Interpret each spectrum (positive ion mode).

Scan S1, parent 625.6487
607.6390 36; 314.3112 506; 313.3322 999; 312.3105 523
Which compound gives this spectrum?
Tentative composition C40H83N2O2+. The selected precursor is its M+2 isotope peak. Eluted at 2349 s.

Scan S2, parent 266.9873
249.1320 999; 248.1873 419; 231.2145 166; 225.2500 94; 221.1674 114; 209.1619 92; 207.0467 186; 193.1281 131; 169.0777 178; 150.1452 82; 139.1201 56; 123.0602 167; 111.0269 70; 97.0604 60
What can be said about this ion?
Reads as inorganic or metal-containing ion. A better scan would help confirm this. Estimated probability 0.78. Eluted at 2360 s.

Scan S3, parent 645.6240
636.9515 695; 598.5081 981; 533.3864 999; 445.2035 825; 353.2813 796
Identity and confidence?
The ion is C40H82N2NaO2+. This ion alone may not settle the call. Eluted at 2345 s.

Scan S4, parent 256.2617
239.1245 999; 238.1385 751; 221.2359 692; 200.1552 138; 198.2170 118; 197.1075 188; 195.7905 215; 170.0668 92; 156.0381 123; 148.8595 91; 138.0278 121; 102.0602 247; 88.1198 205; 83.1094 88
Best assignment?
Tentative composition C16H34NO+. Much of the strong signal is not assigned to this ion. Eluted at 2341 s.

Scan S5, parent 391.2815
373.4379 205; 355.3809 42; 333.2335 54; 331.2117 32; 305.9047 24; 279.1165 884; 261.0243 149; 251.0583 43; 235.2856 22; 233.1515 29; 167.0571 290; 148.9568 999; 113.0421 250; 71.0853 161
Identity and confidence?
Tentative composition C24H39O4+. Much of the strong signal is not assigned to this ion. Eluted at 2354 s.

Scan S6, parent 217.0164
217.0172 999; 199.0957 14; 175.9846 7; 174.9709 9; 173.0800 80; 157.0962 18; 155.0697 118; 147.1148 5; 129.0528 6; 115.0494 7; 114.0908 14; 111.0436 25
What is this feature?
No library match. Formula: undetermined. Fragments with one fitting formula: 111.0436 C6H7O2+. Eluted at 2355 s.

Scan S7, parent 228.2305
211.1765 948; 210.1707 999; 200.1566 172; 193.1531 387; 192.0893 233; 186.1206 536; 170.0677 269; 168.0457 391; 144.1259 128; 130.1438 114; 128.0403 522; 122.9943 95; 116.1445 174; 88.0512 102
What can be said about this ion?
Tentative composition C14H30NO+. Much of the strong signal is not assigned to this ion. Eluted at 2355 s.

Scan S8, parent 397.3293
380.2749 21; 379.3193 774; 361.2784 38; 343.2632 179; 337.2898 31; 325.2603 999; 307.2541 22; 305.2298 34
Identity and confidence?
Tentative composition C24H45O4+. A better scan would help confirm this. Much of the strong signal is not assigned to this ion. Eluted at 2350 s.

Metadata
Organism: Homo sapiens
MS platform: LTQ Orbitrap Velos
Preparation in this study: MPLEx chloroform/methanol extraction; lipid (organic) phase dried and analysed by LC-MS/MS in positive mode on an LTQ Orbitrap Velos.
Method: lipidomics, positive mode
Material: Calu-3 2B4 cells
Time: 7 hours
Treatment: MERS-CoV delta4b mutant infection
Project: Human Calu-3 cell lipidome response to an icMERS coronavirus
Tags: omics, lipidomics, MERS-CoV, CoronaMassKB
